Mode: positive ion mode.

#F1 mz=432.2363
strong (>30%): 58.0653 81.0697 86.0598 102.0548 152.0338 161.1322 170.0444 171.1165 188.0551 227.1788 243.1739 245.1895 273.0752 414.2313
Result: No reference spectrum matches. Tentative formulas, best first: C24H34NO6+ (score 0.49, explains 90%). By mass alone: 171.1165 C13H15+, 170.0444 C7H8NO4+, 161.1322 C12H17+, 102.0548 C4H8NO2+, 86.0598 C4H8NO+, 81.0697 C6H9+, 58.0653 C3H8N+. Elutes at 252 s.

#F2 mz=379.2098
strong (>30%): 186.1122 241.1219 343.0457 360.1804 361.0565 379.2098 [C21H31O6+ precursor]
medium (5-30%): 102.0548 119.0854 [C9H11+] 145.1009 [C11H13+] 177.0904 [C11H13O2+] 187.1479 [C14H19+] 259.1323 [C16H19O3+] 343.1906 [C21H27O4+ (2 H2O lost)] 361.1989 [C21H29O5+ (H2O lost)]
Result: Ion C21H31O6+, likely [M+H]+ of C21H30O6; structure open. Elutes at 252 s.

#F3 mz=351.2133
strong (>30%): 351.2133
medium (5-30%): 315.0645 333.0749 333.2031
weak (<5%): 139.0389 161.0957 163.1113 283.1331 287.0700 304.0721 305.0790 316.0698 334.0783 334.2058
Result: Ion C18H32NaO5+, likely [M+Na]+ of C18H32O5; structure open. Elutes at 252 s.

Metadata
Species: Alternaria
Instrument: Q Exactive
Extract: ethyl acetate
Method: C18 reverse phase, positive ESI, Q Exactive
Material: fungal culture extract
Time: 3 weeks
Study: Chemical and Genetic Fungal Diversity
